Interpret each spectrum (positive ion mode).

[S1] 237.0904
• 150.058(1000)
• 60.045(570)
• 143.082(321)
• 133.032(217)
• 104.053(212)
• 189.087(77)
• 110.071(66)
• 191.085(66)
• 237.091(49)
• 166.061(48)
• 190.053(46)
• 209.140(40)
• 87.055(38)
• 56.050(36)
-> Tentatively Serylmethionine, CSCCC(NC(=O)C(N)CO)C(=O)O or a related isomer (C8H16N2O4S, [M+H]+). Likely class: Carboxylic acids and derivatives. Elutes at 1.5 min.
Chance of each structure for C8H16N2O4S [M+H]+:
Serylmethionine, CSCCC(NC(=O)C(N)CO)C(=O)O (62%)
other (38%)
Peak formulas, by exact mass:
60.045 C2H6NO+
104.053 C4H10NS+
133.032 C5H9O2S+
143.082 C6H11N2O2+ (C2H6O2S lost)
150.058 C5H12NO2S+ (C3H5NO2 lost)
189.087 C7H13N2O4+ (CH4S lost)
190.053 C7H12NO3S+ (CH5NO lost)
191.085 C7H15N2O2S+ (CH2O2 lost)
237.091 precursor

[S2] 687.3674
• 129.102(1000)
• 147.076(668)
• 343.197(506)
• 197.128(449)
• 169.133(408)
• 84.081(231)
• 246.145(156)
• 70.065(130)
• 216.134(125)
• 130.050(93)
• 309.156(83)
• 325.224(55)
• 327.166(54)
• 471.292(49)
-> Low-mass fragments fit 169.133 C9H17N2O+, 147.076 C5H11N2O3+, 130.050 C5H8NO3+, 129.102 C6H13N2O+, 84.081 C5H10N+, 70.065 C4H8N+. Possible markers: 84.081 (lysine or pipecolate immonium). No confident formula. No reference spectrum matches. Elutes at 1.8 min.

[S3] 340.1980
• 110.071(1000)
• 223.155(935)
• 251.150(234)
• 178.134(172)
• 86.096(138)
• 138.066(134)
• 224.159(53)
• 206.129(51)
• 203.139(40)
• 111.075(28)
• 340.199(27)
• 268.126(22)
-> Tentatively CC(C)CC(NC(=O)C(N)Cc1cnc[nH]1)C(=O)NC(C)C(=O)O or a related isomer (C15H25N5O4, [M+H]+). Likely class: Polypeptides. Elutes at 1.6 min.
Chance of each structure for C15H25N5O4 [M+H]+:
CC(C)CC(NC(=O)C(N)Cc1cnc[nH]1)C(=O)NC(C)C(=O)O (9%)
CCC(C)C(NC(=O)C(N)Cc1cnc[nH]1)C(=O)NC(C)C(=O)O (5%)
other (86%)
Peak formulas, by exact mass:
86.096 C5H12N+
110.071 C5H8N3+
138.066 C6H8N3O+
178.134 C10H16N3+
203.139 C9H19N2O3+
206.129 C11H16N3O+
223.155 C11H19N4O+
251.150 C12H19N4O2+ (C3H7NO2 lost)
340.199 precursor

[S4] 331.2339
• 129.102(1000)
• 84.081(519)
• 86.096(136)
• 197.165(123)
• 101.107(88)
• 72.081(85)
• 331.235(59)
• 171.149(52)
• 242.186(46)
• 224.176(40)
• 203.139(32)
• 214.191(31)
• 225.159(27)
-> Tentatively Lys-Ala-Leu, CC(C)CC(NC(=O)C(C)NC(=O)C(N)CCCCN)C(=O)O or a related isomer (C15H30N4O4, [M+H]+). Likely class: Polypeptides. Elutes at 1.6 min.
Chance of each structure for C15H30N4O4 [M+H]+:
Lys-Ala-Ile, CCC(C)C(NC(=O)C(C)NC(=O)C(N)CCCCN)C(=O)O (30%)
Lys-Ala-Leu, CC(C)CC(NC(=O)C(C)NC(=O)C(N)CCCCN)C(=O)O (12%)
Lys-Ile-Ala, CCC(C)C(NC(=O)C(N)CCCCN)C(=O)NC(C)C(=O)O (5%)
other (53%)
Peak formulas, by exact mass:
72.081 C4H10N+
84.081 C5H10N+
86.096 C5H12N+
101.107 C5H13N2+
129.102 C6H13N2O+
171.149 C9H19N2O+
197.165 C11H21N2O+
242.186 C12H24N3O2+ (C3H7NO2 lost)
331.235 precursor

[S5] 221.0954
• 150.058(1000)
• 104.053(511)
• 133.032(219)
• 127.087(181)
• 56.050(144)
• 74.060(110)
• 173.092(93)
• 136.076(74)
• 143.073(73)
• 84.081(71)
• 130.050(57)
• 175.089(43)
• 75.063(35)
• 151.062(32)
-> [M+H]+ of C8H16N2O3S; probably Alanyl-methionine, CSCCC(NC(=O)C(C)N)C(=O)O or a near isomer. Likely class: Carboxylic acids and derivatives. Elutes at 1.6 min.
Chance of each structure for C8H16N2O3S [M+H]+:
Alanyl-methionine, CSCCC(NC(=O)C(C)N)C(=O)O (73%)
other (27%)
Peak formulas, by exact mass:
56.050 C3H6N+
74.060 C3H8NO+
84.081 C5H10N+
104.053 C4H10NS+
127.087 C6H11N2O+ (C2H6O2S lost)
130.050 C5H8NO3+ (C3H9NS lost)
133.032 C5H9O2S+ (C3H8N2O lost)
136.076 C8H10NO+ (H7NO2S lost)
150.058 C5H12NO2S+ (C3H5NO lost)
173.092 C7H13N2O3+ (CH4S lost)
175.089 C7H15N2OS+ (CH2O2 lost)

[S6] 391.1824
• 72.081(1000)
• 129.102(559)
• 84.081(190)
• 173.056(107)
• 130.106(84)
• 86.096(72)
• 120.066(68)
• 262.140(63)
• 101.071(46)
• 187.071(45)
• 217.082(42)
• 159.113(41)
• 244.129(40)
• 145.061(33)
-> C15H27N4O8+; most likely C15H26N4O8 as [M+H]+. No structure assigned. Elutes at 1.8 min.
Chance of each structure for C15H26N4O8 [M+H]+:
CC(C)C(N)C(=O)NCC(=O)NC(CO)C(=O)NC(CCC(=O)O)C(=O)O (5%)
CC(C)C(NC(=O)CNC(=O)C(CO)NC=O)C(=O)NC(C(=O)O)C(C)O (in silico) (4%)
CC(C)C(NC(=O)CN)C(=O)NC(CC(=O)O)C(=O)NC(C(=O)O)C(C)O (in silico) (3%)
other (88%)
Peak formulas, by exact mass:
72.081 C4H10N+
84.081 C5H10N+
86.096 C5H12N+
101.071 C4H9N2O+
120.066 C4H10NO3+
129.102 C6H13N2O+
159.113 C7H15N2O2+
173.056 C6H9N2O4+
187.071 C7H11N2O4+
217.082 C8H13N2O5+
244.129 C10H18N3O4+
262.140 C10H20N3O5+

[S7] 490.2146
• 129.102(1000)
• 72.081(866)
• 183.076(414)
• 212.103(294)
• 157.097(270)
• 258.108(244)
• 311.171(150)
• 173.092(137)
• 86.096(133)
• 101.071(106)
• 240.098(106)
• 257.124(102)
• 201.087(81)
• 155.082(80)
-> Ion formula probably C19H32N5O10+. The call may need more than this one scan. Elutes at 1.7 min.
Peak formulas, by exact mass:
72.081 C4H10N+
86.096 C5H12N+
101.071 C4H9N2O+
129.102 C6H13N2O+
155.082 C7H11N2O2+
157.097 C7H13N2O2+
173.092 C7H13N2O3+
183.076 C8H11N2O3+
201.087 C8H13N2O4+
212.103 C9H14N3O3+
240.098 C10H14N3O4+
257.124 C10H17N4O4+
258.108 C10H16N3O5+
311.171 C14H23N4O4+

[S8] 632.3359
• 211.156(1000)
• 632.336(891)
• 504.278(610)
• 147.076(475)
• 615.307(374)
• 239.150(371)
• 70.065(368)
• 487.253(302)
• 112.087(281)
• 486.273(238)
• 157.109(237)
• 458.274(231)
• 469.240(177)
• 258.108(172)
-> Low-mass fragments fit 157.109 C6H13N4O+, 147.076 C5H11N2O3+, 112.087 C5H10N3+, 70.065 C4H8N+. Possible markers: 70.065 (proline immonium). No confident formula. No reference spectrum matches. Elutes at 1.5 min.

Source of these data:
Organism listed for the study: Mammalia
Mass spectrometer: Q Exactive
Run details: material: in vitro digested food; method: LC-MS/MS, Q Exactive, DDA; extract: 50% methanol
Project: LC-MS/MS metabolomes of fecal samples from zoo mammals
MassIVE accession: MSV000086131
